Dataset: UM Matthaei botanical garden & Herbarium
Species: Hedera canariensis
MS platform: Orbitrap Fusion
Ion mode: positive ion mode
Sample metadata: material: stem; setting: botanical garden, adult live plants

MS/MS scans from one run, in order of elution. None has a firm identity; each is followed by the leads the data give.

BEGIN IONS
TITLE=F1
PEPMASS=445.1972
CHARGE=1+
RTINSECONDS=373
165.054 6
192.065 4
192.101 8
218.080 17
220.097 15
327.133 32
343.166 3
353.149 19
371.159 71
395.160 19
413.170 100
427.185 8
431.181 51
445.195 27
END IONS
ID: Fragments: 431.181 C22H27N2O7+, 413.170 C22H25N2O6+, 395.160 C22H23N2O5+, 371.159 C20H23N2O5+, 353.149 C20H21N2O4+, 327.133 C18H19N2O4+. Likely formula C23H28N2O7 ([M+H]+, ion C23H29N2O7+). Likely class: Indoles and derivatives.

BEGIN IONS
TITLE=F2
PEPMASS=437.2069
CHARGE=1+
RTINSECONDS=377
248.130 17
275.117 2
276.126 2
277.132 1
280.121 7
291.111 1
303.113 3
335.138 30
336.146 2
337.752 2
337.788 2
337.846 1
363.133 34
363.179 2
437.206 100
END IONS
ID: The ion is C25H29N2O5+. A better scan would help confirm this.

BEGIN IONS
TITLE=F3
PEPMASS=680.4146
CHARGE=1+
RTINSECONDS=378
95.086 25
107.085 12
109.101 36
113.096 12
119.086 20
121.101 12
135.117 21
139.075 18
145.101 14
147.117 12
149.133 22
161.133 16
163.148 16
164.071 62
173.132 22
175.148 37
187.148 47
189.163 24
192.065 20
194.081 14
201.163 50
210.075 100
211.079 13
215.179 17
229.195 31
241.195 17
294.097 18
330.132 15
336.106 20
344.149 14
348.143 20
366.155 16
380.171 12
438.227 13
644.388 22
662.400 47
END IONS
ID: Fragments: 210.075 C10H12NO4+, 201.163 C15H21+, 187.148 C14H19+, 175.148 C13H19+, 164.071 C9H10NO2+, 109.101 C8H13+. Best ion formula, uncertain: C40H58NO8+.

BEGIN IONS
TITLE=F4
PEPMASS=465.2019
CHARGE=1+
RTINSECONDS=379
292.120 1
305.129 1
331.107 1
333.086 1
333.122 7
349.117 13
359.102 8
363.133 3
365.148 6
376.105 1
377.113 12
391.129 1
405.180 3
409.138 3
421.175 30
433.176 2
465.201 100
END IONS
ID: Ranked ion formulas (unconfirmed): C26H29N2O6+, score 0.28. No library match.

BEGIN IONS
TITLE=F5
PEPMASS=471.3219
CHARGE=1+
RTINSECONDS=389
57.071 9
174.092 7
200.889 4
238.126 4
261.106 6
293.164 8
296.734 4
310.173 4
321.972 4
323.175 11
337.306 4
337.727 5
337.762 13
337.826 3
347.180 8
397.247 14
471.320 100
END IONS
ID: Best ion formula, uncertain: C28H43N2O4+. A better scan would help confirm this.

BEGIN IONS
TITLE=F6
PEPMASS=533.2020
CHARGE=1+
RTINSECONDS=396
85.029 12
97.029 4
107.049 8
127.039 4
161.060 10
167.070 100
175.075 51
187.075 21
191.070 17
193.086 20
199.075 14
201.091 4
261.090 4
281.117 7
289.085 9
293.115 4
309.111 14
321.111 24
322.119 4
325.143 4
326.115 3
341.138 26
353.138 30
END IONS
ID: Peaks explained: 353.138 C21H21O5+, 341.138 C20H21O5+, 321.111 C20H17O4+, 187.075 C12H11O2+, 175.075 C11H11O2+, 167.070 C9H11O3+. Tentatively COc1cc(C2Oc3c(OC)cc(C=CCO)cc3C2COC2OC(CO)C(O)C(O)C2O)cc(OC)c1O or a related isomer (C27H34O12, [M+H-H2O]+). Likely class: 2-arylbenzofuran flavonoids.

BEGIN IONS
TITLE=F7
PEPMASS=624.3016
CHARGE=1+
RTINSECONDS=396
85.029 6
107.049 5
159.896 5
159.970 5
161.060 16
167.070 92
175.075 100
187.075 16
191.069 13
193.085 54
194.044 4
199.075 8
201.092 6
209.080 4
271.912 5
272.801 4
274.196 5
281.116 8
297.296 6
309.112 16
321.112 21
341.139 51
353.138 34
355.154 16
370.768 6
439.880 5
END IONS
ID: Peaks explained: 193.085 C11H13O3+, 175.075 C11H11O2+, 167.070 C9H11O3+. Likely formula C31H42O12 ([M+NH4]+, ion C31H46NO12+).
Ranked candidates for C31H42O12 [M+NH4]+: CCCCOCC=Cc1cc(OC)c2c(c1)C(COC1OC(CO)C(O)C(O)C1O)C(c1cc(OC)c(O)c(OC)c1)O2 (in silico), p=12%; CCCCOCC=Cc1cc(OC)c2c(c1)C(CO)C(c1cc(OC)c(OC3OC(CO)C(O)C(O)C3O)c(OC)c1)O2 (in silico), p=5%; other, p=83%

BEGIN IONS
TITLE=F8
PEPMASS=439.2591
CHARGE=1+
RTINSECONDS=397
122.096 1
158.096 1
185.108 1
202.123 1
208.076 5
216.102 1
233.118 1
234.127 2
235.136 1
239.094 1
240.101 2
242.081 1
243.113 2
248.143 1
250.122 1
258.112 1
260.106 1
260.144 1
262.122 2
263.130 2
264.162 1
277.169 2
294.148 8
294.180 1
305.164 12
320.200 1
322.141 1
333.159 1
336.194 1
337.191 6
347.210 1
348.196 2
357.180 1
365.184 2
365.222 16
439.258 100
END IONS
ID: Precursor loses C3H9NO2 to 348.196. Small ions: 122.096 C8H12N+. Ranked ion formulas (unconfirmed): C26H35N2O4+, score 0.30. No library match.

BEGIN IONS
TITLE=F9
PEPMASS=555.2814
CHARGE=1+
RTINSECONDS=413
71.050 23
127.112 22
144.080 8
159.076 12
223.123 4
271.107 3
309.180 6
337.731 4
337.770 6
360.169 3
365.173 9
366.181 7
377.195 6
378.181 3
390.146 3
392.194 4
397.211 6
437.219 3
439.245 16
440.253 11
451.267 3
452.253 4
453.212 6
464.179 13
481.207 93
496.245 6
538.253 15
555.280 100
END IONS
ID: Small ions: 159.076 C6H11N2O3+, 144.080 C10H10N+, 127.112 C8H15O+. Ranked ion formulas (unconfirmed): C21H41ClFN8O6+, score 0.29; C29H39N4O7+, score 0.16. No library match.

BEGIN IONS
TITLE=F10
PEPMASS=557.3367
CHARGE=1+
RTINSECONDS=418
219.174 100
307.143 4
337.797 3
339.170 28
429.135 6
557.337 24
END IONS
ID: Ranked ion formulas (unconfirmed): C35H45N2O4+, score 0.47. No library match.

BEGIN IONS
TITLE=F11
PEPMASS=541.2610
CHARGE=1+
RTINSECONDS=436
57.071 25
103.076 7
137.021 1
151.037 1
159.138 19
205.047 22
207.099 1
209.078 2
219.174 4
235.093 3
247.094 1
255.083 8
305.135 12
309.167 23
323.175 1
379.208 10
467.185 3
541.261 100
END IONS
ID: Precursor loses C6H10O5 to 379.208. Fragment formulas: 379.208 C19H32NaO6+, 309.167 C15H26NaO5+, 305.135 C15H22NaO5+, 205.047 C9H10NaO4+, 159.138 C9H19O2+, 57.071 C4H9+. Tentatively C=CC1C(OC2OC(CO)C(O)C(O)C2O)OC=C(C(=O)OC)C1CC(OCCCC)OCCCC or a related isomer (C25H42O11, [M+Na]+). Likely class: Prenol lipids.
Ranked candidates for C25H42O11 [M+Na]+: C=CC1C(OC2OC(CO)C(O)C(O)C2O)OC=C(C(=O)OC)C1CC(OCCCC)OCCCC, p=68%; CCCCCCCCOC1CC2C(C(=O)OC)=COC(OC3OC(CO)C(O)C(O)C3O)C2C(C)O1, p=3%; other, p=29%

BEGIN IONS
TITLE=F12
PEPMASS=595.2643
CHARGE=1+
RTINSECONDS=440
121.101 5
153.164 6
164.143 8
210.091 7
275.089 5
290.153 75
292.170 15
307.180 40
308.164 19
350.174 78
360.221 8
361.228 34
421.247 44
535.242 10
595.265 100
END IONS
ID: Small ions: 164.143 C11H18N+, 153.164 C11H21+, 121.101 C9H13+. Ranked ion formulas (unconfirmed): C32H39N2O9+, score 0.44. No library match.

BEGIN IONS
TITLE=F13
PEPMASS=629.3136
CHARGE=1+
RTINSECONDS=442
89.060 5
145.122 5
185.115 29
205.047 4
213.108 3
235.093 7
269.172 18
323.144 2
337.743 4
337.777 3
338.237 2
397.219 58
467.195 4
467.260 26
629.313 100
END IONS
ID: Best ion formula, uncertain: C29H50NaO13+. This ion alone may not settle the call.

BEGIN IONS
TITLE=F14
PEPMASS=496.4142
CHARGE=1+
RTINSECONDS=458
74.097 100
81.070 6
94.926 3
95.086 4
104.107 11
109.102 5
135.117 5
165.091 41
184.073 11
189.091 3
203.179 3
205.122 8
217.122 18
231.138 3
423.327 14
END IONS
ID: Small ions: 165.091 C10H13O2+, 104.107 C5H14NO+. Formula: undetermined. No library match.

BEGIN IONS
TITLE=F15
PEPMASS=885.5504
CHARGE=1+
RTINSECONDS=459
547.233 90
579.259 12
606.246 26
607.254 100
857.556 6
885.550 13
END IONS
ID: Assigned ions: 607.254 C35H35N4O6+, 579.259 C34H35N4O5+, 547.233 C33H31N4O4+. Tentatively Pheophytin-b, C=Cc1c(C)c2cc3nc(c4c5[nH]c(cc6nc(cc1[nH]2)C(C=O)=C6CC)c(C)c5C(=O)C4C(=O)OC)C(CCC(=O)OCC=C(C)CCCC(C)CCCC(C)CCCC(C)C)C3C or a related isomer (C55H72N4O6, [M+H]+). Likely class: Tetrapyrroles and derivatives.
Ranked candidates for C55H72N4O6 [M+H]+: Pheophytin-b, C=Cc1c(C)c2cc3nc(c4c5[nH]c(cc6nc(cc1[nH]2)C(C=O)=C6CC)c(C)c5C(=O)C4C(=O)OC)C(CCC(=O)OCC=C(C)CCCC(C)CCCC(C)CCCC(C)C)C3C, p=67%; other, p=33%
